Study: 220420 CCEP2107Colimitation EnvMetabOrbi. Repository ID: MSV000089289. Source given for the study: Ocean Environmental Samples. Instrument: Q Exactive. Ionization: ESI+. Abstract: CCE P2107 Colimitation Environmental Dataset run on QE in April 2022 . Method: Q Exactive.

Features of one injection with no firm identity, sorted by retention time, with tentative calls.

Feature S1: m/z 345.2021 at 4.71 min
s, over 33%: m/z 89.0598 [C4H9O2+] 90.0187 [C2H4NO3+] 100.0394 [C4H6NO2+] 182.1177 [C10H16NO2+] 281.1501 [C14H21N2O4+] 313.1768 [C15H25N2O5+]
m, 8 to 33%: m/z 83.0857 [C6H11+] 87.0442 [C4H7O2+] 100.1121 [C6H14N+] 107.0857 [C8H11+] 115.0391 [C5H7O3+] 119.0855 [C9H11+] 133.0860 [C6H13O3+] 147.0804 [C10H11O+] 161.0962 [C11H13O+] 189.0910 [C12H13O2+] 199.1452 [C10H19N2O2+] 207.1016 214.1438 [C11H20NO3+] 249.1123 [C14H17O4+] 263.1281 [C15H19O4+] 264.1309 282.1404 292.1257 310.1356 327.1315 328.1521
w, up to 8%: m/z 101.0596 [C5H9O2+] 109.0650 [C7H9O+] 135.0805 [C9H11O+] 163.0757 [C10H11O2+] 200.1291 [C10H18NO3+] 203.1069 [C13H15O2+] 221.1155 277.1074 310.0990
Annotation?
[M+H]+ of C16H28N2O6; best candidate, uncertain: COC(=O)CCC(=O)NCCCCCCNC(=O)CCC(=O)OC.
Ranked candidates for C16H28N2O6 [M+H]+: COC(=O)CCC(=O)NCCCCCCNC(=O)CCC(=O)OC: 0.63 | not listed: 0.37

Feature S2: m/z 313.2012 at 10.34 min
s, over 33%: m/z 79.0546 [C6H7+] 81.0702 [C6H9+] 91.0544 [C7H7+] 93.0701 [C7H9+] 95.0856 [C7H11+] 105.0699 [C8H9+] 107.0856 [C8H11+] 109.1014 [C8H13+] 111.0443 [C6H7O2+] 117.0701 [C9H9+] 119.0857 [C9H11+] 121.1012 [C9H13+] 127.0755 [C7H11O2+] 129.0699 [C10H9+] 131.0858 [C10H11+] 133.1015 [C10H13+] 135.0805 [C9H11O+] 137.0963 [C9H13O+] 142.1592 143.0857 [C11H11+] 145.1014 [C11H13+] 155.0857 [C12H11+] 157.1015 [C12H13+] 169.1014 [C13H13+] 171.1172 [C13H15+] 172.1698 183.1170 [C14H15+] 211.1123 [C15H15O+] 221.1341 239.1437 239.1796 253.1588 263.2014 281.1536 281.1890 281.2122
What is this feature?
The ion is C17H29O5+. This ion alone may not settle the call.

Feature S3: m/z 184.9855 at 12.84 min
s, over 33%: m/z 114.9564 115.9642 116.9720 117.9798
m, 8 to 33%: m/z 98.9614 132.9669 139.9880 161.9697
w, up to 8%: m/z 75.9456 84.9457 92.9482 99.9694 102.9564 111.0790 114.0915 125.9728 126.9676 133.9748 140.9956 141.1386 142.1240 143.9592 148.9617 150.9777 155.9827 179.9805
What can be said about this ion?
Likely inorganic or metal-containing ion.
